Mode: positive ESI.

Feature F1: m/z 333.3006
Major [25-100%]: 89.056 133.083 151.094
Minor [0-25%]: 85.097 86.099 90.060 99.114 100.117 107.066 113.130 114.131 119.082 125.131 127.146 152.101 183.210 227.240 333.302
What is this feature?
Ion formula probably C19H41O4+. A better scan would help confirm this. Some main peaks are unassigned, so the spectrum may be mixed. Elutes at 296 s.

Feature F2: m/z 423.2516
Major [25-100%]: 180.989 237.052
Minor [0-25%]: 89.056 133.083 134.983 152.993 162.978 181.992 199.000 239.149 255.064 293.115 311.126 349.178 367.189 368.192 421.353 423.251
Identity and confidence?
Likely dibutyl 2-dibutoxyphosphorylbutanedioate, CCCCOC(=O)CC(C(=O)OCCCC)P(=O)(OCCCC)OCCCC (C20H39O7P, [M+H]+). Elutes at 297 s.
Ranked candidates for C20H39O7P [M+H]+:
dibutyl 2-dibutoxyphosphorylbutanedioate, CCCCOC(=O)CC(C(=O)OCCCC)P(=O)(OCCCC)OCCCC 76%
something else 24%
Peak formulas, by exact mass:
152.993 C3H6O5P+
162.978 C4H4O5P+
180.989 C4H6O6P+
237.052 C8H14O6P+
255.064 C8H16O7P+
293.115 C12H22O6P+
311.126 C12H24O7P+
349.178 C16H30O6P+ loss of C4H10O
367.189 C16H32O7P+ loss of C4H8
423.251 C20H40O7P+ (precursor)

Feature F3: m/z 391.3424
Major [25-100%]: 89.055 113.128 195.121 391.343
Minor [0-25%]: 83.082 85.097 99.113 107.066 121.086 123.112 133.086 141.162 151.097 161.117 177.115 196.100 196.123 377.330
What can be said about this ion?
Ion C22H47O5+, likely [M+H]+ of C22H46O5; structure open. A better scan would help confirm this. Elutes at 304 s.
Ranked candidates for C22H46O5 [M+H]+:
2-[2-[2-(2-tetradecoxyethoxy)ethoxy]ethoxy]ethanol, CCCCCCCCCCCCCCOCCOCCOCCOCCO 28%
2-[2-[2-(2-tetradecan-6-yloxyethoxy)ethoxy]ethoxy]ethanol, CCCCCCCCC(CCCCC)OCCOCCOCCOCCO 5%
2-[2-[2-(2-tetradecan-7-yloxyethoxy)ethoxy]ethoxy]ethanol, CCCCCCCC(CCCCCC)OCCOCCOCCOCCO 3%
something else 64%
Peak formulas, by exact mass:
121.086 C5H13O3+
141.162 C10H21+
151.097 C6H15O4+
195.121 C8H19O5+
391.343 C22H47O5+ (precursor)

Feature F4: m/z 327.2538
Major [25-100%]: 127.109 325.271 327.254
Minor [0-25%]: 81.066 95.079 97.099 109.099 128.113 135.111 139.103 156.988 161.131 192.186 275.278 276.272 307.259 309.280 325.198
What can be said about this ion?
Ion formula probably C19H35O4+. Elutes at 305 s.

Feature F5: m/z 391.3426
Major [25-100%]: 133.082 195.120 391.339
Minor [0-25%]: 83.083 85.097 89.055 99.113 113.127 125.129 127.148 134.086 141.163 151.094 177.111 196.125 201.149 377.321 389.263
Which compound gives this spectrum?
Ion C22H47O5+, likely [M+H]+ of C22H46O5; structure open. A better scan would help confirm this. Elutes at 305 s.
Ranked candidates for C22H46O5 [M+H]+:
2-[2-[2-(2-tetradecoxyethoxy)ethoxy]ethoxy]ethanol, CCCCCCCCCCCCCCOCCOCCOCCOCCO 28%
2-[2-[2-(2-tetradecan-6-yloxyethoxy)ethoxy]ethoxy]ethanol, CCCCCCCCC(CCCCC)OCCOCCOCCOCCO 5%
2-[2-[2-(2-tetradecan-7-yloxyethoxy)ethoxy]ethoxy]ethanol, CCCCCCCC(CCCCCC)OCCOCCOCCOCCO 3%
something else 64%
Peak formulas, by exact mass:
127.148 C9H19+
141.163 C10H21+
195.120 C8H19O5+
201.149 C11H21O3+
377.321 C21H45O5+ loss of CH2
391.339 C22H47O5+ (precursor)

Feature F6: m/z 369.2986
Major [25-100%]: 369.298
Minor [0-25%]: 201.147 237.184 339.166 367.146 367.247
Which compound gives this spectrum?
Ion formula probably C22H41O4+. A better scan would help confirm this. Elutes at 305 s.

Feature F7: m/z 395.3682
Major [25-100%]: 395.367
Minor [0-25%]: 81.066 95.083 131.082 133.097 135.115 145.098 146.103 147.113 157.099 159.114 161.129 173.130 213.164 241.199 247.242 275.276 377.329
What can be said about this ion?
Ion formula probably C29H47+. Elutes at 308 s.

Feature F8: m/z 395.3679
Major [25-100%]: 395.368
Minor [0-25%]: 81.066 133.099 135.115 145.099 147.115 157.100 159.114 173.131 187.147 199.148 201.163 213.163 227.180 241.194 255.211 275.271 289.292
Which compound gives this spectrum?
Ion formula probably C29H47+. Likely class: Steroids and steroid derivatives. Elutes at 309 s.
Ranked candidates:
Ikshusterol, CCC(CCC(C)C1CCC2C3C(O)C=C4CC(O)CCC4(C)C3CCC12C)C(C)C as [M+H-2H2O]+ 19%
Stigmast-4-ene-3,6-diol, CCC(CCC(C)C1CCC2C3CC(O)C4=CC(O)CCC4(C)C3CCC12C)C(C)C as [M+H-2H2O]+ 4%
CCC(CCC(C)C1CCC2C3C=CC4=CC=CCC4(C)C3CCC12C)C(C)C as [M+H]+ 4%
something else 73%
Peak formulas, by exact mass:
133.099 C10H13+
135.115 C10H15+
147.115 C11H15+
157.100 C12H13+
173.131 C13H17+
187.147 C14H19+
199.148 C15H19+
201.163 C15H21+
213.163 C16H21+
227.180 C17H23+
241.194 C18H25+
255.211 C19H27+
275.271 C20H35+
395.368 C29H47+ (precursor)

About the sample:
Sample origin: Homo sapiens
Acquired on: maXis
Material: skin
Clinical group: healthy
Title: DrugMetabolism
Keywords: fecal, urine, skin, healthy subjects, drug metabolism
